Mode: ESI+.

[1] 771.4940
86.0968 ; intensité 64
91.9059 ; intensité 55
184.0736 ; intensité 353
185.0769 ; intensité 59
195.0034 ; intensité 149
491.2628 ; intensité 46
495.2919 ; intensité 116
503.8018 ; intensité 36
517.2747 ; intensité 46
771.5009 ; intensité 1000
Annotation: Small ions: 86.0968 C5H12N+. No confident formula. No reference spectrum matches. Eluted at 587 s.

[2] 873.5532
461.1971 ; intensité 70
462.2055 ; intensité 43
535.2345 ; intensité 1000 [C32H31N4O4+]
567.2606 ; intensité 41 [C33H35N4O5+]
594.2479 ; intensité 181 [C34H34N4O6+•]
595.2559 ; intensité 824 [C34H35N4O6+]
873.5531 ; intensité 401 [C54H73N4O6+ (precursor)]
Annotation: Likely formula C54H72N4O6 ([M+H]+, ion C54H73N4O6+). Likely class: Tetrapyrroles and derivatives. Eluted at 588 s.
Candidates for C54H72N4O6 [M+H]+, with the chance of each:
  CCC1=C(C)c2cc3[nH]c(cc4nc(c5c6[nH]c(cc1n2)c(C)c6C(=O)C5C(=O)OC)C(CCC(=O)OCC=C(C)CCCC(C)CCCC(C)CCCC(C)C)C4C)c(C)c3C=O, p=0.30
  C=CC1=C(C)C2=NC1=CC1=NC(=CC3=C(C)C4=C(O)C(O)(C(=O)OC)C(=C5NC(=C2)CC5CCC(=O)OCC=C(C)CCCC(C)CCCC(C)CCCC(C)C)C4=N3)C(CC)=C1C, p=0.05
  other, p=0.65

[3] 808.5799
81.0702 ; intensité 72 [C6H9+]
86.0967 ; intensité 380 [C5H12N+]
95.0859 ; intensité 72 [C7H11+]
146.9819 ; intensité 740 [C2H5NaO4P+]
184.0736 ; intensité 1000
252.1444 ; intensité 119
603.5341 ; intensité 85
625.5151 ; intensité 366
749.5067 ; intensité 231 [C41H75NaO8P+ (C3H9N lost)]
808.5751 ; intensité 374 [C44H84NNaO8P+ (precursor)]
Annotation: Best ion formula, uncertain: C44H84NNaO8P+. Likely class: Glycerophospholipids. Eluted at 588 s.

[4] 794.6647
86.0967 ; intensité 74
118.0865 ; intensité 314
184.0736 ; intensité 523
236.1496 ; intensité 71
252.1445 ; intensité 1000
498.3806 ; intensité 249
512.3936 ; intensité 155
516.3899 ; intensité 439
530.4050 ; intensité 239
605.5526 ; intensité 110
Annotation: Small ions: 118.0865 C5H12NO2+, 86.0967 C5H12N+. No confident formula. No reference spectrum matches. Eluted at 590 s.

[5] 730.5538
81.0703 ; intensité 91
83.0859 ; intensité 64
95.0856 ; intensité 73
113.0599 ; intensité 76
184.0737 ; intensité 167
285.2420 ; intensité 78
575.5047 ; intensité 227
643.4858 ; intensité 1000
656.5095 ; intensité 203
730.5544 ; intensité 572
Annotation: Small ions: 113.0599 C6H9O2+, 95.0856 C7H11+, 83.0859 C6H11+, 81.0703 C6H9+. No confident formula. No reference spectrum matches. Eluted at 591 s.

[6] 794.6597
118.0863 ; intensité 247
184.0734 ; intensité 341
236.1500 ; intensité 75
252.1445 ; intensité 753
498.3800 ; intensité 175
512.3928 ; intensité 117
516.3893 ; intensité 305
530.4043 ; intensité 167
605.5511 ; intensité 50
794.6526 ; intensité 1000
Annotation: Small ions: 118.0863 C5H12NO2+. No confident formula. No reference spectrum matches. Eluted at 592 s.

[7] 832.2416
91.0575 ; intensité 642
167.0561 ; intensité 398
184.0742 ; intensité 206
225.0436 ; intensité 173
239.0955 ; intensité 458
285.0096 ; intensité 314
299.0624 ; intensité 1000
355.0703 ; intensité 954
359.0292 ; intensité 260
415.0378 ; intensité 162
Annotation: Reads as siloxane background ion. Eluted at 593 s.

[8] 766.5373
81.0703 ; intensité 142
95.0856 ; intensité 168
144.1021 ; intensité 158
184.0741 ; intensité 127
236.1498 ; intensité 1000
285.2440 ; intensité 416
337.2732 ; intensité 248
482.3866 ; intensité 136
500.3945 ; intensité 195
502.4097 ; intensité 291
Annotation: Small ions: 144.1021 C7H14NO2+, 95.0856 C7H11+, 81.0703 C6H9+. No confident formula. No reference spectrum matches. Eluted at 593 s.

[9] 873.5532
461.1967 ; intensité 60
462.2053 ; intensité 46
535.2346 ; intensité 1000 [C32H31N4O4+]
594.2481 ; intensité 179 [C34H34N4O6+•]
595.2558 ; intensité 838 [C34H35N4O6+]
873.5531 ; intensité 404 [C54H73N4O6+ (precursor)]
Annotation: Likely formula C54H72N4O6 ([M+H]+, ion C54H73N4O6+). Eluted at 594 s.
Candidates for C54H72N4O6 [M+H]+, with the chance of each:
  CCC1=C(C)c2cc3[nH]c(cc4nc(c5c6[nH]c(cc1n2)c(C)c6C(=O)C5C(=O)OC)C(CCC(=O)OCC=C(C)CCCC(C)CCCC(C)CCCC(C)C)C4C)c(C)c3C=O, p=0.30
  C=CC1=C(C)C2=NC1=CC1=NC(=CC3=C(C)C4=C(O)C(O)(C(=O)OC)C(=C5NC(=C2)CC5CCC(=O)OCC=C(C)CCCC(C)CCCC(C)CCCC(C)C)C4=N3)C(CC)=C1C, p=0.05
  other, p=0.65

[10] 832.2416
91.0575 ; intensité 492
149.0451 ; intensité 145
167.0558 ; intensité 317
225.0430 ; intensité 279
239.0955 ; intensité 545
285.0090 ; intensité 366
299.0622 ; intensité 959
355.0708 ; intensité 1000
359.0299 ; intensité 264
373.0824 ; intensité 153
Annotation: Reads as siloxane background ion. Eluted at 602 s.

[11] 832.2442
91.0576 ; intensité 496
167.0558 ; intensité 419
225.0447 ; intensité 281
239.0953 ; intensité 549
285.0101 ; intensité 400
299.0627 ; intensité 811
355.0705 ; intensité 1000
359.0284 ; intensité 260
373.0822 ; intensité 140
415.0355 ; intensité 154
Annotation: Reads as siloxane background ion. Eluted at 603 s.

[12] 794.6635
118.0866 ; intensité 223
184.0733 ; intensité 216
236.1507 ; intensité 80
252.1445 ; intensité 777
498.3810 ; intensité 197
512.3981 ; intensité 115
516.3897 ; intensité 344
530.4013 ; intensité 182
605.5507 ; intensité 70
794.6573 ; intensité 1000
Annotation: Small ions: 118.0866 C5H12NO2+. No confident formula. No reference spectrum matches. Eluted at 605 s.

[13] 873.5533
461.1967 ; intensité 68
462.2052 ; intensité 49
535.2343 ; intensité 1000 [C32H31N4O4+]
567.2604 ; intensité 42 [C33H35N4O5+]
594.2477 ; intensité 185 [C34H34N4O6+•]
595.2556 ; intensité 779 [C34H35N4O6+]
873.5527 ; intensité 356 [C54H73N4O6+ (precursor)]
Annotation: Likely formula C54H72N4O6 ([M+H]+, ion C54H73N4O6+). Likely class: Tetrapyrroles and derivatives. Eluted at 606 s.
Candidates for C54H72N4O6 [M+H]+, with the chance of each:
  CCC1=C(C)c2cc3[nH]c(cc4nc(c5c6[nH]c(cc1n2)c(C)c6C(=O)C5C(=O)OC)C(CCC(=O)OCC=C(C)CCCC(C)CCCC(C)CCCC(C)C)C4C)c(C)c3C=O, p=0.30
  C=CC1=C(C)C2=NC1=CC1=NC(=CC3=C(C)C4=C(O)C(O)(C(=O)OC)C(=C5NC(=C2)CC5CCC(=O)OCC=C(C)CCCC(C)CCCC(C)CCCC(C)C)C4=N3)C(CC)=C1C, p=0.05
  other, p=0.65

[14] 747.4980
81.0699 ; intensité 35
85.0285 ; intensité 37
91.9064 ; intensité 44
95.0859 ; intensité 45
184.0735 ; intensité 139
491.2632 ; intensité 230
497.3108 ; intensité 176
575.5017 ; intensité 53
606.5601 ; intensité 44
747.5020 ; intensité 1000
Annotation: Small ions: 95.0859 C7H11+, 85.0285 C4H5O2+, 81.0699 C6H9+. No confident formula. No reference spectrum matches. Eluted at 611 s.

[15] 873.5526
461.1965 ; intensité 63
462.2049 ; intensité 44
535.2344 ; intensité 1000 [C32H31N4O4+]
567.2606 ; intensité 42 [C33H35N4O5+]
594.2478 ; intensité 179 [C34H34N4O6+•]
595.2556 ; intensité 762 [C34H35N4O6+]
873.5531 ; intensité 348 [C54H73N4O6+ (precursor)]
Annotation: Likely formula C54H72N4O6 ([M+H]+, ion C54H73N4O6+). Likely class: Tetrapyrroles and derivatives. Eluted at 611 s.
Candidates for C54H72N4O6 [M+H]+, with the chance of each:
  CCC1=C(C)c2cc3[nH]c(cc4nc(c5c6[nH]c(cc1n2)c(C)c6C(=O)C5C(=O)OC)C(CCC(=O)OCC=C(C)CCCC(C)CCCC(C)CCCC(C)C)C4C)c(C)c3C=O, p=0.30
  C=CC1=C(C)C2=NC1=CC1=NC(=CC3=C(C)C4=C(O)C(O)(C(=O)OC)C(=C5NC(=C2)CC5CCC(=O)OCC=C(C)CCCC(C)CCCC(C)CCCC(C)C)C4=N3)C(CC)=C1C, p=0.05
  other, p=0.65

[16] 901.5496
501.2272 ; intensité 73
517.2264 ; intensité 225
529.2251 ; intensité 99
535.2335 ; intensité 98 [C32H31N4O4+]
545.2179 ; intensité 381 [C33H29N4O4+]
563.2324 ; intensité 89 [C33H31N4O5+]
573.2152 ; intensité 130 [C34H29N4O5+]
605.2402 ; intensité 483 [C35H33N4O6+]
622.2408 ; intensité 94
623.2509 ; intensité 1000 [C35H35N4O7+]
Annotation: Best ion formula, uncertain: C55H73N4O7+. Eluted at 615 s.
Candidates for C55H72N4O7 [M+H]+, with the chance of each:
  C=Cc1c(C)c2cc3nc(c4c5[nH]c(cc6nc(cc1[nH]2)C(C=O)=C6CC)c(C)c5C(=O)C4(O)C(=O)OC)C(CCC(=O)OCC=C(C)CCCC(C)CCCC(C)CCCC(C)C)C3C, p=0.25
  other, p=0.75

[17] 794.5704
81.0702 ; intensité 545 [C6H9+]
95.0857 ; intensité 626 [C7H11+]
109.1012 ; intensité 330 [C8H13+]
118.0863 ; intensité 291 [C5H12NO2+]
121.1013 ; intensité 336 [C9H13+]
252.1446 ; intensité 765
335.2585 ; intensité 907 [C21H35O3+]
337.2743 ; intensité 1000 [C21H37O3+]
516.3893 ; intensité 282
597.4886 ; intensité 318
Annotation: Best ion formula, uncertain: C45H81NO8P+. Eluted at 616 s.

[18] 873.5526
461.1948 ; intensité 57
462.2056 ; intensité 60
507.2432 ; intensité 52
535.2346 ; intensité 1000 [C32H31N4O4+]
567.2640 ; intensité 42
594.2493 ; intensité 204 [C34H34N4O6+•]
595.2559 ; intensité 813 [C34H35N4O6+]
873.5538 ; intensité 384 [C54H73N4O6+ (precursor)]
Annotation: Likely formula C54H72N4O6 ([M+H]+, ion C54H73N4O6+). Eluted at 617 s.
Candidates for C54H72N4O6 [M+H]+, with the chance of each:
  CCC1=C(C)c2cc3[nH]c(cc4nc(c5c6[nH]c(cc1n2)c(C)c6C(=O)C5C(=O)OC)C(CCC(=O)OCC=C(C)CCCC(C)CCCC(C)CCCC(C)C)C4C)c(C)c3C=O, p=0.30
  C=CC1=C(C)C2=NC1=CC1=NC(=CC3=C(C)C4=C(O)C(O)(C(=O)OC)C(=C5NC(=C2)CC5CCC(=O)OCC=C(C)CCCC(C)CCCC(C)CCCC(C)C)C4=N3)C(CC)=C1C, p=0.05
  other, p=0.65

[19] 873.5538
79.8797 ; intensité 42
91.9039 ; intensité 75
405.1172 ; intensité 42
461.1942 ; intensité 44
462.2063 ; intensité 47 [C31H28NO3+]
535.2347 ; intensité 1000 [C32H31N4O4+]
594.2501 ; intensité 189 [C34H34N4O6+•]
595.2555 ; intensité 733 [C34H35N4O6+]
741.3180 ; intensité 43
873.5472 ; intensité 353 [C54H73N4O6+ (precursor)]
Annotation: Likely formula C54H72N4O6 ([M+H]+, ion C54H73N4O6+). Likely class: Tetrapyrroles and derivatives. Eluted at 623 s.
Candidates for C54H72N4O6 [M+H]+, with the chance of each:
  CCC1=C(C)c2cc3[nH]c(cc4nc(c5c6[nH]c(cc1n2)c(C)c6C(=O)C5C(=O)OC)C(CCC(=O)OCC=C(C)CCCC(C)CCCC(C)CCCC(C)C)C4C)c(C)c3C=O, p=0.30
  C=CC1=C(C)C2=NC1=CC1=NC(=CC3=C(C)C4=C(O)C(O)(C(=O)OC)C(=C5NC(=C2)CC5CCC(=O)OCC=C(C)CCCC(C)CCCC(C)CCCC(C)C)C4=N3)C(CC)=C1C, p=0.05
  other, p=0.65

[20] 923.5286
91.9037 ; intensité 99
129.8797 ; intensité 42
146.1004 ; intensité 41
551.2062 ; intensité 205
569.2137 ; intensité 74
595.1993 ; intensité 223 [C36H30NNaO6+•]
601.2430 ; intensité 59
627.2233 ; intensité 101 [C35H32N4NaO6+]
645.2328 ; intensité 1000
923.5278 ; intensité 284 [C55H72N4NaO7+ (precursor)]
Annotation: Best ion formula, uncertain: C55H72N4NaO7+. Another ion of the same compound would help confirm this. Eluted at 625 s.

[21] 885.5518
519.2404 ; intensité 90 [C32H31N4O3+]
531.2368 ; intensité 53
547.2338 ; intensité 1000 [C33H31N4O4+]
579.2593 ; intensité 147 [C34H35N4O5+]
591.2593 ; intensité 100 [C35H35N4O5+]
606.2503 ; intensité 154 [C35H34N4O6+•]
607.2563 ; intensité 651 [C35H35N4O6+]
749.5145 ; intensité 147
885.5479 ; intensité 235 [C55H73N4O6+ (precursor)]
Annotation: Tentatively Pheophytin-b, C=Cc1c(C)c2cc3nc(c4c5[nH]c(cc6nc(cc1[nH]2)C(C=O)=C6CC)c(C)c5C(=O)C4C(=O)OC)C(CCC(=O)OCC=C(C)CCCC(C)CCCC(C)CCCC(C)C)C3C or a related isomer (C55H72N4O6, [M+H]+). Likely class: Tetrapyrroles and derivatives. Eluted at 628 s.
Candidates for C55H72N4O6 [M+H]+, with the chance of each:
  Pheophytin-b, C=Cc1c(C)c2cc3nc(c4c5[nH]c(cc6nc(cc1[nH]2)C(C=O)=C6CC)c(C)c5C(=O)C4C(=O)OC)C(CCC(=O)OCC=C(C)CCCC(C)CCCC(C)CCCC(C)C)C3C, p=0.38
  other, p=0.62

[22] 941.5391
526.2008 ; intensité 155
554.1930 ; intensité 404
569.2178 ; intensité 243
587.2263 ; intensité 151 [C33H32N4NaO5+]
604.2272 ; intensité 119 [C33H33N4NaO6+•]
613.2062 ; intensité 323 [C34H30N4NaO6+]
619.2557 ; intensité 408
645.2324 ; intensité 125 [C35H34N4NaO7+]
663.2432 ; intensité 1000
941.5377 ; intensité 562 [C55H74N4NaO8+ (precursor)]
Annotation: Likely formula C55H74N4O8 ([M+Na]+, ion C55H74N4NaO8+). Likely class: Tetrapyrroles and derivatives. Another ion of the same compound would help confirm this. Eluted at 628 s.

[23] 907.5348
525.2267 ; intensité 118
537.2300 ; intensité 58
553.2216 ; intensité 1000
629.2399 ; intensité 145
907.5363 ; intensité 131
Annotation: Best ion formula, uncertain: C55H72N4NaO6+. Eluted at 629 s.
Candidates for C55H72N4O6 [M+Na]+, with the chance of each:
  Pheophytin-b, C=Cc1c(C)c2cc3nc(c4c5[nH]c(cc6nc(cc1[nH]2)C(C=O)=C6CC)c(C)c5C(=O)C4C(=O)OC)C(CCC(=O)OCC=C(C)CCCC(C)CCCC(C)CCCC(C)C)C3C, p=0.30
  other, p=0.70

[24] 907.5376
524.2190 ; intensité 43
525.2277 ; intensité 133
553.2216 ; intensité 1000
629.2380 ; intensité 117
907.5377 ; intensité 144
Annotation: Best ion formula, uncertain: C55H72N4NaO6+. Eluted at 630 s.
Candidates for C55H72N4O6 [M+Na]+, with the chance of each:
  Pheophytin-b, C=Cc1c(C)c2cc3nc(c4c5[nH]c(cc6nc(cc1[nH]2)C(C=O)=C6CC)c(C)c5C(=O)C4C(=O)OC)C(CCC(=O)OCC=C(C)CCCC(C)CCCC(C)CCCC(C)C)C3C, p=0.30
  other, p=0.70

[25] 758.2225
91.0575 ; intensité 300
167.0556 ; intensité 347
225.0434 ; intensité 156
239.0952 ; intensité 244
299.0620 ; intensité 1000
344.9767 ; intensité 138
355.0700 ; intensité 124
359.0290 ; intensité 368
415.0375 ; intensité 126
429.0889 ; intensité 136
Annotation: Reads as siloxane background ion. Eluted at 632 s.

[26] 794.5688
81.0703 ; intensité 94 [C6H9+]
85.1015 ; intensité 74 [C6H13+]
95.0856 ; intensité 98 [C7H11+]
131.0856 ; intensité 73 [C10H11+]
201.1640 ; intensité 89 [C15H21+]
252.1446 ; intensité 218
267.2119 ; intensité 113 [C20H27+]
285.2227 ; intensité 91 [C20H29O+]
313.2742 ; intensité 1000 [C19H37O3+]
516.3903 ; intensité 81
Annotation: Best ion formula, uncertain: C45H81NO8P+. Eluted at 632 s.

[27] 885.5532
475.2115 ; intensité 42
519.2396 ; intensité 103 [C32H31N4O3+]
547.2345 ; intensité 1000 [C33H31N4O4+]
579.2608 ; intensité 120 [C34H35N4O5+]
606.2488 ; intensité 140 [C35H34N4O6+•]
607.2559 ; intensité 628 [C35H35N4O6+]
749.5175 ; intensité 68
857.5612 ; intensité 48 [C54H73N4O5+ (CO lost)]
885.5525 ; intensité 142 [C55H73N4O6+ (precursor)]
Annotation: Tentatively Pheophytin-b, C=Cc1c(C)c2cc3nc(c4c5[nH]c(cc6nc(cc1[nH]2)C(C=O)=C6CC)c(C)c5C(=O)C4C(=O)OC)C(CCC(=O)OCC=C(C)CCCC(C)CCCC(C)CCCC(C)C)C3C or a related isomer (C55H72N4O6, [M+H]+). Eluted at 633 s.
Candidates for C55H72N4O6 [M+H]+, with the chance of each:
  Pheophytin-b, C=Cc1c(C)c2cc3nc(c4c5[nH]c(cc6nc(cc1[nH]2)C(C=O)=C6CC)c(C)c5C(=O)C4C(=O)OC)C(CCC(=O)OCC=C(C)CCCC(C)CCCC(C)CCCC(C)C)C3C, p=0.39
  other, p=0.61

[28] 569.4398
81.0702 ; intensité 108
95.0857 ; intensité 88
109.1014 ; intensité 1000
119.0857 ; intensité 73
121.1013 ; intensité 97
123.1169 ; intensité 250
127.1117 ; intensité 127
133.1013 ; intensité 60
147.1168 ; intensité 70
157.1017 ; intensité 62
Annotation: Small ions: 157.1017 C12H13+, 147.1168 C11H15+, 133.1013 C10H13+, 123.1169 C9H15+, 121.1013 C9H13+, 119.0857 C9H11+, 109.1014 C8H13+, 95.0857 C7H11+, 81.0702 C6H9+. Candidate ion formulas, none certain: C33H61O7+, score 0.33. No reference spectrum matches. Eluted at 633 s.

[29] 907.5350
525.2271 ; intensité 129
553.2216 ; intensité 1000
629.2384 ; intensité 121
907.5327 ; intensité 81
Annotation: Best ion formula, uncertain: C55H72N4NaO6+. Eluted at 636 s.
Candidates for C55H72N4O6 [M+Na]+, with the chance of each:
  Pheophytin-b, C=Cc1c(C)c2cc3nc(c4c5[nH]c(cc6nc(cc1[nH]2)C(C=O)=C6CC)c(C)c5C(=O)C4C(=O)OC)C(CCC(=O)OCC=C(C)CCCC(C)CCCC(C)CCCC(C)C)C3C, p=0.30
  other, p=0.70

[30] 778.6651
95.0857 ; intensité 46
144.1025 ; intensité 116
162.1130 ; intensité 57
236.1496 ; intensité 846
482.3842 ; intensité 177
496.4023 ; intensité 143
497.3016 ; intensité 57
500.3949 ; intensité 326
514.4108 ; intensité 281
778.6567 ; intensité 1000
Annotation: Small ions: 162.1130 C7H16NO3+, 144.1025 C7H14NO2+, 95.0857 C7H11+. No confident formula. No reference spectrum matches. Eluted at 639 s.

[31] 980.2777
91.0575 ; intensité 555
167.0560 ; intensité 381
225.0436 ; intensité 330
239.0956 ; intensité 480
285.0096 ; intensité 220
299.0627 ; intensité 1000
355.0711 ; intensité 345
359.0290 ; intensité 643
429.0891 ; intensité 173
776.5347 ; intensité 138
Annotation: Reads as siloxane background ion. Eluted at 639 s.

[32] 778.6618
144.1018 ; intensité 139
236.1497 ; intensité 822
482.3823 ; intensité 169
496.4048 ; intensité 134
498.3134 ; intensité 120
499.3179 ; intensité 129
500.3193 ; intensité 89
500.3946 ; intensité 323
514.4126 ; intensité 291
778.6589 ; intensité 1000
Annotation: No confident formula. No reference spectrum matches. Eluted at 640 s.

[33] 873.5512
535.2346 ; intensité 596 [C32H31N4O4+]
594.2473 ; intensité 121 [C34H34N4O6+•]
595.2558 ; intensité 1000 [C34H35N4O6+]
Annotation: Likely formula C54H72N4O6 ([M+H]+, ion C54H73N4O6+). Eluted at 641 s.
Candidates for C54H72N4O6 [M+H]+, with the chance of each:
  CCC1=C(C)c2cc3[nH]c(cc4nc(c5c6[nH]c(cc1n2)c(C)c6C(=O)C5C(=O)OC)C(CCC(=O)OCC=C(C)CCCC(C)CCCC(C)CCCC(C)C)C4C)c(C)c3C=O, p=0.30
  C=CC1=C(C)C2=NC1=CC1=NC(=CC3=C(C)C4=C(O)C(O)(C(=O)OC)C(=C5NC(=C2)CC5CCC(=O)OCC=C(C)CCCC(C)CCCC(C)CCCC(C)C)C4=N3)C(CC)=C1C, p=0.05
  other, p=0.65

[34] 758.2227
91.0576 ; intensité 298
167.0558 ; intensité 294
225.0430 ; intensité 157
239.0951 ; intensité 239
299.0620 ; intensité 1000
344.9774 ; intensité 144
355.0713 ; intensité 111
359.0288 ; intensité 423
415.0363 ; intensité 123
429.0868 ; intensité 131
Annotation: Reads as siloxane background ion. Eluted at 643 s.

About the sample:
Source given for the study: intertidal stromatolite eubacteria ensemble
Mass spectrometer: Q Exactive
Preparation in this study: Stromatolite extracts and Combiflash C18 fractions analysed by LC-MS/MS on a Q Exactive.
Study design: Stromatolite samples from an intertidal pool were profiled by LC-MS/MS for natural products. Four subsamples (flags) were extracted, and one bulk extract was separated into C18 flash chromatography fractions.
Flag: 1
Material: stromatolite
Setting: intertidal pool
Data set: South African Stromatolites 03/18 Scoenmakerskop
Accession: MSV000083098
